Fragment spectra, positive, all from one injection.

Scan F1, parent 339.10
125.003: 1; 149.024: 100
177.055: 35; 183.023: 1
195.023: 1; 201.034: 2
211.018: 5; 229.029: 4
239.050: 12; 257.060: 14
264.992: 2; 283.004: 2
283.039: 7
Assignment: Reads as calcium adduct ion (CaC14H21NO6+). Confidence 0.52. Observed at 537 s.

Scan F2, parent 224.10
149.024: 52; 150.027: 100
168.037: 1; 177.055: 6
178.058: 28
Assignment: Composition C12H15O4+; not identified further. The selected precursor is its M+1 isotope peak. Observed at 538 s.

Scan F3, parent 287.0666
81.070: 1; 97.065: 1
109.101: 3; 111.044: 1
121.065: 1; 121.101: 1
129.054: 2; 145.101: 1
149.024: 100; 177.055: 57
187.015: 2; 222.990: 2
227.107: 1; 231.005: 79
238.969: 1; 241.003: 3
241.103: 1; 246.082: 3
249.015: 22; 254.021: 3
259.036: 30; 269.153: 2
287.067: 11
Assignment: Unassigned. Observed at 542 s.

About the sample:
Source given for the study: Pseudonitzschia
MS platform: Q-Exactive
Run details: setting: coastal seawater site; extract: unfiltered; material: coastal seawater dissolved organic matter
Title: Pseudonitzschia Metabolomes
MassIVE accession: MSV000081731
